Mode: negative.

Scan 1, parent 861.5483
833.5187/100(C43H78O13P- (loss of C2H4)) 834.5221/49 835.5287/21 836.5331/7 861.5483/5(C45H82O13P- precursor)
-> Likely formula C45H83O13P ([M-H]-, ion C45H82O13P-). This scan alone may not settle the call. (p = 0.84).

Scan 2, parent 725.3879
171.1026/23(C9H15O3-) 255.2332/19(C16H31O2-) 725.3868/100(C34H62O14P- precursor)
-> Tentatively the lipid PI 25:1;O (C34H63O14P, [M-H]-). (p = 0.54).

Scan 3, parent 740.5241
279.2332/79(C18H31O2-) 281.2487/97(C18H33O2-) 740.5272/100(C41H75NO8P- precursor)
-> Likely formula C41H76NO8P ([M-H]-, ion C41H75NO8P-). Class: Glycerophospholipids. (p = 0.99).

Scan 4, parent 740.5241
279.2332/74(C18H31O2-) 281.2487/90(C18H33O2-) 740.5266/100(C41H75NO8P- precursor)
-> Likely formula C41H76NO8P ([M-H]-, ion C41H75NO8P-). Class: Glycerophospholipids. (p = 0.99).

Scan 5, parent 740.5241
279.2330/77(C18H31O2-) 281.2487/100(C18H33O2-) 740.5272/98(C41H75NO8P- precursor)
-> Likely formula C41H76NO8P ([M-H]-, ion C41H75NO8P-). (p = 0.99).

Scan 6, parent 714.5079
255.2330/36(C16H31O2-) 279.2328/100(C18H31O2-) 714.5091/94(C39H73NO8P- precursor)
-> Probably PE 34:2, C39H74NO8P, as [M-H]-. (p = 0.88).

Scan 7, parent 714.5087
255.2331/22(C16H31O2-) 279.2331/69(C18H31O2-) 714.5108/100(C39H73NO8P- precursor)
-> Probably PE 34:2, C39H74NO8P, as [M-H]-. (p = 0.88).

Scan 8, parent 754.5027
279.2327/94(C18H31O2-) 295.2274/35(C18H31O3-) 754.5016/100(C41H73NO9P- precursor)
-> Probably PE 36:4;O, C41H74NO9P, as [M-H]-. (p = 0.88).

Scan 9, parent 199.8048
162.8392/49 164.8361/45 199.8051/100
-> Reads as inorganic or metal-containing ion. This scan alone may not settle the call. (p = 0.78).

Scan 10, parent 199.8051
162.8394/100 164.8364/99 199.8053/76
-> Reads as inorganic or metal-containing ion. This scan alone may not settle the call. (p = 0.78).

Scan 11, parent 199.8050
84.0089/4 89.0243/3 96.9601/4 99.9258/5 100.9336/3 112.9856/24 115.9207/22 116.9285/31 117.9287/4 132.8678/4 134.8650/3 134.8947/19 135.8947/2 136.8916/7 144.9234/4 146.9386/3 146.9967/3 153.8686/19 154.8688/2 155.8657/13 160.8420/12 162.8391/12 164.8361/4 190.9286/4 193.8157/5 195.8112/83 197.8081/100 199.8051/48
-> Reads as inorganic or metal-containing ion. (p = 0.80).

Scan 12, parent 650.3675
125.0972/29(C8H13O-) 187.0977/39(C9H15O4-) 650.3676/100(C31H57NO11P- precursor)
-> Tentatively the lipid PE 26:2;O3 (C31H58NO11P, [M-H]-). (p = 0.84).

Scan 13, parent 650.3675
125.0971/25(C8H13O-) 187.0976/35(C9H15O4-) 650.3679/100(C31H57NO11P- precursor)
-> Tentatively the lipid PE 26:2;O3 (C31H58NO11P, [M-H]-). (p = 0.84).

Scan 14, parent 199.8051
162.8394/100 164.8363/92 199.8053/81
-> Reads as inorganic or metal-containing ion. This scan alone may not settle the call. (p = 0.78).

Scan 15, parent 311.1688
183.0123/87(C8H7O3S-) 197.0281/6(C9H9O3S-) 311.1690/100(C17H27O3S- precursor)
-> [M-H]- of C17H28O3S; probably C11-LAS, CCCCCCC(CCCC)c1ccc(S(=O)(=O)O)cc1 or a near isomer. (p = 0.79).
Chance of each structure for C17H28O3S [M-H]-: 4-undecan-3-ylbenzenesulfonic acid, CCCCCCCCC(CC)c1ccc(S(=O)(=O)O)cc1 (10%); C11-LAS, CCCCCCC(CCCC)c1ccc(S(=O)(=O)O)cc1 (7%); 4-undecan-4-ylbenzenesulfonic acid, CCCCCCCC(CCC)c1ccc(S(=O)(=O)O)cc1 (in silico) (4%); something else (79%)

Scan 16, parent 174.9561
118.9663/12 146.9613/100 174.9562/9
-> Likely calcium adduct ion: CaC3H3O6-. (p = 0.89).

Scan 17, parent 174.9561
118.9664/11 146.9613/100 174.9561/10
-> Likely calcium adduct ion: CaC3H3O6-. (p = 0.89).

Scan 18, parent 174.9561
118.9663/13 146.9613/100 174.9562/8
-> Likely calcium adduct ion: CaC3H3O6-. (p = 0.89).

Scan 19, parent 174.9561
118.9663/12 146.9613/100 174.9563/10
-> Likely calcium adduct ion: CaC3H3O6-. (p = 0.89).
